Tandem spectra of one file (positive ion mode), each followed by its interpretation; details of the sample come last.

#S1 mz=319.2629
(319.2629 999) C21H35O2+ (precursor)
(93.0700 461) C7H9+
(81.0700 414) C6H9+
(79.0542 405) C6H7+
(95.0854 366) C7H11+
(119.0857 347) C9H11+
(121.1014 323) C9H13+
(67.0544 286) C5H7+
(287.2371 280) C20H31O+ loss of CH4O
(105.0700 246) C8H9+
(135.1167 246) C10H15+
(107.0856 234) C8H11+
(91.0541 227) C7H7+
(147.1169 113) C11H15+
(69.0700 110) C5H9+
(131.0857 105) C10H11+
(269.2261 102) C20H29+ loss of CH6O2
(109.1016 97) C8H13+
A weak lead: FA 20:3;O methyl ester, C21H36O3, [M+H-H2O]+. Confidence 0.72. Observed at 2.3 min.

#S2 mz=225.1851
(196.9040 999)
(81.0699 468) C6H9+
(95.0854 445) C7H11+
(67.0544 402) C5H7+
(69.0699 279) C5H9+
(55.0545 235) C4H7+
(83.0857 208) C6H11+
(206.8891 199)
(109.1012 198) C8H13+
(57.0701 182) C4H9+
(105.0698 158) C8H9+
(93.0698 153) C7H9+
(79.0542 144) C6H7+
(206.9774 136)
(189.1642 130) C14H21+ loss of 2 H2O
(95.0490 127) C6H7O+
(81.0334 124) C5H5O+
(91.0542 118) C7H7+
Composition C14H25O2+; not identified further. Confidence 0.98. Observed at 2.3 min.

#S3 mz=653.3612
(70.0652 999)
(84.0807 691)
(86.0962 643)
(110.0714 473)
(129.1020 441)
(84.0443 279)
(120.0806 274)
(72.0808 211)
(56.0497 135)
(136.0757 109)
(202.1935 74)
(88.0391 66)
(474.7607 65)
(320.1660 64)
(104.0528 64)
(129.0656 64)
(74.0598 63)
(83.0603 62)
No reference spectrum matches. Formula candidates: C40H50ClN4O2+ (85% of fragment height). By mass alone: 136.0757 C8H10NO+, 129.1020 C6H13N2O+, 129.0656 C5H9N2O2+, 120.0806 C8H10N+, 110.0714 C5H8N3+, 88.0391 C3H6NO2+, 86.0962 C5H12N+, 84.0807 C5H10N+, 84.0443 C4H6NO+, 83.0603 C4H7N2+, 74.0598 C3H8NO+, 72.0808 C4H10N+, 70.0652 C4H8N+, 56.0497 C3H6N+. Often a marker: 120.0806 (phenylalanine immonium), 110.0714 (histidine immonium), 86.0962 (leucine or isoleucine immonium); isomers are possible. Observed at 6.0 min.

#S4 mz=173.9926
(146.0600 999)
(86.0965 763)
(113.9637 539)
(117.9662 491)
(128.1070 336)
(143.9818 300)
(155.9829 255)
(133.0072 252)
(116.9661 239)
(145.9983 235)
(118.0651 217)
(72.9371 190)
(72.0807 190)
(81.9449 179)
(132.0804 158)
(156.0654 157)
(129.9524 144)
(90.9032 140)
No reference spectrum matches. No confident formula. Neutral losses: H2O to 155.9829, CO to 145.9983, CH2O to 143.9818. Observed at 0.5 min.

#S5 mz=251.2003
(194.9808 999)
(251.2007 888) C16H27O2+ (precursor)
(81.0698 751) C6H9+
(95.0857 706) C7H11+
(67.0544 584) C5H7+
(93.0698 488) C7H9+
(236.0081 408)
(79.0542 405) C6H7+
(57.0702 402) C4H9+
(121.1016 397) C9H13+
(107.0855 366) C8H11+
(203.0276 243)
(69.0700 205) C5H9+
(105.0695 188) C8H9+
(91.0541 183) C7H7+
(233.1901 183) C16H25O+ loss of H2O
(135.1165 183) C10H15+
(109.1013 183) C8H13+
Composition C16H27O2+; not identified further. Confidence 1.00. Observed at 5.8 min.

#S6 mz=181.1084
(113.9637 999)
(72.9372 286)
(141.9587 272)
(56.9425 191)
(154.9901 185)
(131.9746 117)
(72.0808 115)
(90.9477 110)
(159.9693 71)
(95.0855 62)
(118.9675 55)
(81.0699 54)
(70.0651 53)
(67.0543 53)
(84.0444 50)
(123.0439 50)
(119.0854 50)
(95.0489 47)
Tentative composition C8H13N4O+. Another ion of the same compound would help confirm this. Much of the strong signal is not assigned to this ion. Observed at 3.6 min.

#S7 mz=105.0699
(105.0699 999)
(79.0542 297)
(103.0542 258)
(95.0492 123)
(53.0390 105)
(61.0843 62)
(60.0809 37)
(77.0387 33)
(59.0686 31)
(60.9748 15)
Composition C8H9+; not identified further. Observed at 3.0 min.

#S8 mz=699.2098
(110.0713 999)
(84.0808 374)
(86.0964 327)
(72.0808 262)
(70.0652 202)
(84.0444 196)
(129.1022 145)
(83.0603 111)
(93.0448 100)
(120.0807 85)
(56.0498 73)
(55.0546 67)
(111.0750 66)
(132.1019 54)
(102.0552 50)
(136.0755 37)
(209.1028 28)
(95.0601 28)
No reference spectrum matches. Formula candidates: C27H35N6O16+ (96% of fragment height). By mass alone: 132.1019 C6H14NO2+, 129.1022 C6H13N2O+, 120.0807 C8H10N+, 110.0713 C5H8N3+, 93.0448 C5H5N2+, 86.0964 C5H12N+, 84.0808 C5H10N+, 84.0444 C4H6NO+, 83.0603 C4H7N2+, 72.0808 C4H10N+, 70.0652 C4H8N+, 56.0498 C3H6N+, 55.0546 C4H7+. Often a marker: 110.0713 (histidine immonium), 86.0964 (leucine or isoleucine immonium), 84.0808 (lysine or pipecolate immonium); isomers are possible. Observed at 6.1 min.

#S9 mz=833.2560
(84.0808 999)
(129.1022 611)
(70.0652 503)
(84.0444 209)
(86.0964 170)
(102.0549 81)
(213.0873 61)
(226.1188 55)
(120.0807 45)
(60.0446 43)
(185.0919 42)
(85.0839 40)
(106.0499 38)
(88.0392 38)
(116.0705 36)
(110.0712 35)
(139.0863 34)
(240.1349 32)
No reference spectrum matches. No confident formula. By mass alone: 129.1022 C6H13N2O+, 102.0549 C4H8NO2+, 86.0964 C5H12N+, 84.0808 C5H10N+, 84.0444 C4H6NO+, 70.0652 C4H8N+. Often a marker: 86.0964 (leucine or isoleucine immonium), 84.0808 (lysine or pipecolate immonium), 84.0444 (glutamate or glutamine fragment); isomers are possible. Observed at 6.3 min.

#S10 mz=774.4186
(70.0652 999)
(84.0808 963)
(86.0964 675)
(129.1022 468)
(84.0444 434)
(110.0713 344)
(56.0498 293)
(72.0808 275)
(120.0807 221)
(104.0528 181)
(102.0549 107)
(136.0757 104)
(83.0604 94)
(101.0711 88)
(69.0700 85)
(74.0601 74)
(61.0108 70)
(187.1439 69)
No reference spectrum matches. No confident formula. By mass alone: 136.0757 C8H10NO+, 129.1022 C6H13N2O+, 120.0807 C8H10N+, 110.0713 C5H8N3+, 102.0549 C4H8NO2+, 101.0711 C4H9N2O+, 86.0964 C5H12N+, 84.0808 C5H10N+, 84.0444 C4H6NO+, 83.0604 C4H7N2+, 74.0601 C3H8NO+, 72.0808 C4H10N+, 70.0652 C4H8N+, 69.0700 C5H9+, 56.0498 C3H6N+. Often a marker: 120.0807 (phenylalanine immonium), 110.0713 (histidine immonium), 86.0964 (leucine or isoleucine immonium); isomers are possible. Observed at 6.1 min.

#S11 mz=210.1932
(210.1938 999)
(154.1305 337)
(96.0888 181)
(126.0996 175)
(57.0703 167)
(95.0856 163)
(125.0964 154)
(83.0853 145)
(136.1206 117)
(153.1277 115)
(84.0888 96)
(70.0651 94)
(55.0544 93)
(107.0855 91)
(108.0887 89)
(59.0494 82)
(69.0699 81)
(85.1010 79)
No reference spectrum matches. No confident formula. Neutral losses: C4H8 to 154.1305. By mass alone: 85.1010 C6H13+, 57.0703 C4H9+. Observed at 3.0 min.

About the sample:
Instrument: Q Exactive
Run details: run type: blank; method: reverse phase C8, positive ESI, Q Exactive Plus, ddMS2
Study: Mice GIMap Large-Intestine Positive
Accession: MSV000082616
